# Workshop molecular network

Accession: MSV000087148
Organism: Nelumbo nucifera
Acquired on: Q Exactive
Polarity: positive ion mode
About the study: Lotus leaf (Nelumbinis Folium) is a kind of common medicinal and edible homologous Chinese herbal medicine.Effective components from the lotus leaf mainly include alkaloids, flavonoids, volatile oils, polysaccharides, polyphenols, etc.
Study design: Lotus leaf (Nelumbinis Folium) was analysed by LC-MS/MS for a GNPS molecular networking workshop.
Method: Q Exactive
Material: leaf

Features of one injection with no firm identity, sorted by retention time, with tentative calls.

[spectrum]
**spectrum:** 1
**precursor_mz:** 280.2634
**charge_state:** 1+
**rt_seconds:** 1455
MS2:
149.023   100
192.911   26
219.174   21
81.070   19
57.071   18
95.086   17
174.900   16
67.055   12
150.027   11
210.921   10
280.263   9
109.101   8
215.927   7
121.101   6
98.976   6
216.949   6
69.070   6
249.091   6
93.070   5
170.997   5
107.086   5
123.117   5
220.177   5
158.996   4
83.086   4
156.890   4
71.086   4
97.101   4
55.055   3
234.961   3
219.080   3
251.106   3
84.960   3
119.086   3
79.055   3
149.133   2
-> C18H34NO+; most likely C18H30O as [M+NH4]+. No structure assigned. Some main peaks are unassigned, so the spectrum may be mixed.

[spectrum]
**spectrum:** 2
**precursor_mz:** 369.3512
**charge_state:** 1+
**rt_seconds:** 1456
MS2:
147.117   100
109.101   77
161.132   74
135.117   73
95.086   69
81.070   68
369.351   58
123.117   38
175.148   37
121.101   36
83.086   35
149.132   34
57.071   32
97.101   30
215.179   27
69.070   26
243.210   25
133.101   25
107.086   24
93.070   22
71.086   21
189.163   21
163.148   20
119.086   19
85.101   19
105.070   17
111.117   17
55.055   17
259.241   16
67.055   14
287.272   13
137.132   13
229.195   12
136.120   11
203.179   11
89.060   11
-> Tentatively 5-beta-cholestan-3-beta,6-beta-diol, CC(C)CCCC(C)C1CCC2C3CC(O)C4CC(O)CCC4(C)C3CCC12C or a related isomer (C27H48O2, [M+H-2H2O]+). Class: Steroids and steroid derivatives.
Fragment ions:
- m/z 369.351 C27H45+ precursor
- m/z 243.210 C18H27+
- m/z 229.195 C17H25+
- m/z 215.179 C16H23+
- m/z 203.179 C15H23+
- m/z 189.163 C14H21+
- m/z 175.148 C13H19+
- m/z 163.148 C12H19+
- m/z 161.132 C12H17+
- m/z 149.132 C11H17+
- m/z 147.117 C11H15+
- m/z 137.132 C10H17+
- m/z 135.117 C10H15+
- m/z 133.101 C10H13+
- m/z 123.117 C9H15+
- m/z 121.101 C9H13+
- m/z 119.086 C9H11+
- m/z 111.117 C8H15+
- m/z 109.101 C8H13+
- m/z 107.086 C8H11+
- m/z 105.070 C8H9+
- m/z 97.101 C7H13+
- m/z 95.086 C7H11+
- m/z 93.070 C7H9+
- m/z 85.101 C6H13+
- m/z 83.086 C6H11+
- m/z 81.070 C6H9+
- m/z 71.086 C5H11+
- m/z 69.070 C5H9+
- m/z 67.055 C5H7+
- m/z 57.071 C4H9+
- m/z 55.055 C4H7+
Candidates, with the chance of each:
- 0.30 Cholesterol, CC(C)CCCC(C)C1CCC2C3CC=C4CC(O)CCC4(C)C3CCC12C as [M+H-H2O]+
- 0.05 5-beta-cholestan-3-beta,6-beta-diol, CC(C)CCCC(C)C1CCC2C3CC(O)C4CC(O)CCC4(C)C3CCC12C as [M+H-2H2O]+
- 0.65 not listed

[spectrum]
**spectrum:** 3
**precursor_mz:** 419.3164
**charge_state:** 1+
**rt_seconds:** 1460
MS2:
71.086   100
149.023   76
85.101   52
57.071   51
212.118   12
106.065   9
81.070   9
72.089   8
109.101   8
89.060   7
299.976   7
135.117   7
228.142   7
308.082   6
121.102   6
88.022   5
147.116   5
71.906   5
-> C26H43O4+; most likely C26H42O4 as [M+H]+. No structure assigned. Class: Benzene and substituted derivatives.
Fragment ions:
- m/z 149.023 C8H5O3+
- m/z 147.116 C11H15+
- m/z 135.117 C10H15+
- m/z 121.102 C9H13+
- m/z 109.101 C8H13+
- m/z 85.101 C6H13+
- m/z 81.070 C6H9+
- m/z 71.086 C5H11+
- m/z 57.071 C4H9+
Candidates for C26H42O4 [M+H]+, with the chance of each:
- 0.30 Diisononyl phthalate, CC(C)CCCCCCOC(=O)c1ccccc1C(=O)OCCCCCCC(C)C
- 0.05 Bis(3,5,5-trimethylhexyl) phthalate, CC(CCOC(=O)c1ccccc1C(=O)OCCC(C)CC(C)(C)C)CC(C)(C)C
- 0.03 bis(2,4-dimethylheptyl) benzene-1,2-dicarboxylate, CCCC(C)CC(C)COC(=O)c1ccccc1C(=O)OCC(C)CC(C)CCC
- 0.62 not listed

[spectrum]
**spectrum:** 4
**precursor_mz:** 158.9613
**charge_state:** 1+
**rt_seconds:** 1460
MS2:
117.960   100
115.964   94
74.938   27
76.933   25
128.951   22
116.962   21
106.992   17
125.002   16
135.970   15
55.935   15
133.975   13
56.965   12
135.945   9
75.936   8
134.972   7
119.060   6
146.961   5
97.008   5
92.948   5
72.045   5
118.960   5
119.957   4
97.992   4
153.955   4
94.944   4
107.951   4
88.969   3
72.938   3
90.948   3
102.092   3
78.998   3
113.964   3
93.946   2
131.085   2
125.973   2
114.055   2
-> Reads as inorganic or metal-containing ion.

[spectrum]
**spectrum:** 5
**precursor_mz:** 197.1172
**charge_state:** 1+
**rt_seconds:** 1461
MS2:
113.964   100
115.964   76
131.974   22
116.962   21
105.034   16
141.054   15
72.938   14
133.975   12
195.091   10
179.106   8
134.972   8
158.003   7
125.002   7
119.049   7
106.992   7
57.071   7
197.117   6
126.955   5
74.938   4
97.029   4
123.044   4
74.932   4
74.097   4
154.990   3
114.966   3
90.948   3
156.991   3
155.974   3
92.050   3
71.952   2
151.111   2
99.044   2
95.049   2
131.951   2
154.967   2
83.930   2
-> Ion formula probably C11H17O3+. The call may need more than this one scan. Some main peaks are unassigned, so the spectrum may be mixed.

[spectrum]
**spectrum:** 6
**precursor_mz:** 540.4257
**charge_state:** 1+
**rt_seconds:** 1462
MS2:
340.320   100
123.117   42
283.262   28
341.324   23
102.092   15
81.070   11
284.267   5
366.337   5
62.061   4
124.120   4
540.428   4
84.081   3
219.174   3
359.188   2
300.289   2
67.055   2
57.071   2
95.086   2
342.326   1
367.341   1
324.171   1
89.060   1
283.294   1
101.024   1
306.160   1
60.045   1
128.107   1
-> C31H58NO6+; most likely C31H57NO6 as [M+H]+. No structure assigned.

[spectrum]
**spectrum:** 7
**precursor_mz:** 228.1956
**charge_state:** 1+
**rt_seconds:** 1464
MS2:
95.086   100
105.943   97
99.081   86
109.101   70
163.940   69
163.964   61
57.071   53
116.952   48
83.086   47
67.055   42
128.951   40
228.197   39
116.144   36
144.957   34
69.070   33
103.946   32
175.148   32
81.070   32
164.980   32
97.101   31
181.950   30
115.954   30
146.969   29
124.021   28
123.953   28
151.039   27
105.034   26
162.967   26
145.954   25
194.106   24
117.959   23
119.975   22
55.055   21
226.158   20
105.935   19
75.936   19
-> Ion formula probably C13H26NO2+.

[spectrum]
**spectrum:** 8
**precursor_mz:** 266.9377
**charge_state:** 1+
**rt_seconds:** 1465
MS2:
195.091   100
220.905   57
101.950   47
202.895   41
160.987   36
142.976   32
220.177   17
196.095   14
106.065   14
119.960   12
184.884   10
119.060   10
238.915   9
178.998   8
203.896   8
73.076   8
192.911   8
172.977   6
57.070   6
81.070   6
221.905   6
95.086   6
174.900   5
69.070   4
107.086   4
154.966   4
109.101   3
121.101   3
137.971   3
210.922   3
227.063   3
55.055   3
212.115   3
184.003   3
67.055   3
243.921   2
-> By mass alone: 57.070 C4H9+.

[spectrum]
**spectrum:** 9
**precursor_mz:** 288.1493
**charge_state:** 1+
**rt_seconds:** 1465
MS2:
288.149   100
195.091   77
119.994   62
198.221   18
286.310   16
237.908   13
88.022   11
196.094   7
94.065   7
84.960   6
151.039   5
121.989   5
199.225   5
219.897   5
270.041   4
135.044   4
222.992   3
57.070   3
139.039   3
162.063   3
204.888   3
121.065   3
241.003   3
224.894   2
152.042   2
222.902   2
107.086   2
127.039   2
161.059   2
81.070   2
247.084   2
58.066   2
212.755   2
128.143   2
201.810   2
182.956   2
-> C19H18N3+; most likely C19H17N3 as [M+H]+. No structure assigned.

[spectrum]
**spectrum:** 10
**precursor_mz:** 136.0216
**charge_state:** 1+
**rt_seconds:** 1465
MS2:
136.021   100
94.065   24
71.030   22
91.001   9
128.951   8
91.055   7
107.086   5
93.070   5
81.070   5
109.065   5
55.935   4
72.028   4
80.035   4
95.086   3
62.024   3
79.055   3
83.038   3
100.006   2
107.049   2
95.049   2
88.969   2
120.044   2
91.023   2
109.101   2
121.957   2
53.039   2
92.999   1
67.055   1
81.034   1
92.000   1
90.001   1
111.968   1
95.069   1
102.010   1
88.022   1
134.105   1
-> Ion formula probably C7H6NS+. The call may need more than this one scan.

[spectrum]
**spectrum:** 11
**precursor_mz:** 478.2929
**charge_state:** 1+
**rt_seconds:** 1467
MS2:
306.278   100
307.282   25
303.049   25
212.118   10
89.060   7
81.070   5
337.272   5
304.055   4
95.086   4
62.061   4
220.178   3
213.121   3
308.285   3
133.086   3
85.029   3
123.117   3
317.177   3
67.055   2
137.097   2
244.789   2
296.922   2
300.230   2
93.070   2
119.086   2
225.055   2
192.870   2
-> Composition C23H45NO7P+; not identified further.

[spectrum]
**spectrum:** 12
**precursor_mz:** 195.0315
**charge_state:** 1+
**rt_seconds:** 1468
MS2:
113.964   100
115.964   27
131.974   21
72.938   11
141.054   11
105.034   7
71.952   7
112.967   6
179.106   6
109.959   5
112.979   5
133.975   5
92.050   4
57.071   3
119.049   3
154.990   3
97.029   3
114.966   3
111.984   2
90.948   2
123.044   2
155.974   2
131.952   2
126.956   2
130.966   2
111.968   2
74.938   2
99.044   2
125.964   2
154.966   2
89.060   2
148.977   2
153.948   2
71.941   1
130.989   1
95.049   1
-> Reads as inorganic or metal-containing ion.

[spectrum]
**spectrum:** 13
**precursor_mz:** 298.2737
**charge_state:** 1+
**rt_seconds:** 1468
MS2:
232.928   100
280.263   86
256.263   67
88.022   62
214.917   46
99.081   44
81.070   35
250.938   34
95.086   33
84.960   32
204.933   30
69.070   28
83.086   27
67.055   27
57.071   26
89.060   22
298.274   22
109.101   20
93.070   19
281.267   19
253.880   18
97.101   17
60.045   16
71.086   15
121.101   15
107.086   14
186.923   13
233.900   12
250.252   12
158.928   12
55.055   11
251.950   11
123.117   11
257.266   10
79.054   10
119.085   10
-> C18H36NO2+; most likely C18H35NO2 as [M+H]+. No structure assigned.
Fragment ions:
- m/z 298.274 C18H36NO2+ precursor
- m/z 280.263 C18H34NO+
- m/z 256.263 C16H34NO+
- m/z 123.117 C9H15+
- m/z 121.101 C9H13+
- m/z 119.085 C9H11+
- m/z 109.101 C8H13+
- m/z 107.086 C8H11+
- m/z 99.081 C6H11O+
- m/z 97.101 C7H13+
- m/z 95.086 C7H11+
- m/z 93.070 C7H9+
- m/z 83.086 C6H11+
- m/z 81.070 C6H9+
- m/z 79.054 C6H7+
- m/z 71.086 C5H11+
- m/z 69.070 C5H9+
- m/z 67.055 C5H7+
- m/z 60.045 C2H6NO+
- m/z 57.071 C4H9+
- m/z 55.055 C4H7+

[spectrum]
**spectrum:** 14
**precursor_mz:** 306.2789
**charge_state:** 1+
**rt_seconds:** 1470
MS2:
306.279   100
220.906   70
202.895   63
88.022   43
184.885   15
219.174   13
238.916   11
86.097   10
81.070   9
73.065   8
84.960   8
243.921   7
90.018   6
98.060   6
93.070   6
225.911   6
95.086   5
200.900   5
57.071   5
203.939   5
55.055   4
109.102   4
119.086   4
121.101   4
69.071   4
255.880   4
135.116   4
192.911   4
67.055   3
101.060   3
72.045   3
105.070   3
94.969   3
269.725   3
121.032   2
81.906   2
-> By mass alone: 121.101 C9H13+, 119.086 C9H11+, 109.102 C8H13+, 98.060 C5H8NO+, 95.086 C7H11+, 93.070 C7H9+, 86.097 C5H12N+, 81.070 C6H9+, 73.065 C4H9O+.

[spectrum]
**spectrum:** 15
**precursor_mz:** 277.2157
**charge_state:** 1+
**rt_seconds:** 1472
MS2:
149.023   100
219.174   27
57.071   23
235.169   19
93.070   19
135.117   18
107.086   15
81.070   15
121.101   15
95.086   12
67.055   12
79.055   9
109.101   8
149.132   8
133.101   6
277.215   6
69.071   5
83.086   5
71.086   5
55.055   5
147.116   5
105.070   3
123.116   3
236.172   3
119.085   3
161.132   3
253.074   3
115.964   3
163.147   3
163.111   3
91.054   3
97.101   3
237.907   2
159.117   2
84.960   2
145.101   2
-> Composition C18H29O2+; not identified further.
Fragment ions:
- m/z 277.215 C18H29O2+ precursor
- m/z 235.169 C15H23O2+
- m/z 219.174 C15H23O+
- m/z 149.132 C11H17+
- m/z 147.116 C11H15+
- m/z 135.117 C10H15+
- m/z 133.101 C10H13+
- m/z 121.101 C9H13+
- m/z 109.101 C8H13+
- m/z 107.086 C8H11+
- m/z 95.086 C7H11+
- m/z 93.070 C7H9+
- m/z 83.086 C6H11+
- m/z 81.070 C6H9+
- m/z 79.055 C6H7+
- m/z 71.086 C5H11+
- m/z 69.071 C5H9+
- m/z 67.055 C5H7+
- m/z 57.071 C4H9+
- m/z 55.055 C4H7+

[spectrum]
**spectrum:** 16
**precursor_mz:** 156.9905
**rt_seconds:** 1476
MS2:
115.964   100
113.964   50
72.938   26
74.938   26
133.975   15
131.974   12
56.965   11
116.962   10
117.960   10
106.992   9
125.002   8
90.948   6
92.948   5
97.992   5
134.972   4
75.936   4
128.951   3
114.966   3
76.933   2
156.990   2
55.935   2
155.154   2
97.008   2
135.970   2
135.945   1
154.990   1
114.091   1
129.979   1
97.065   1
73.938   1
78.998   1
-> Reads as inorganic or metal-containing ion.
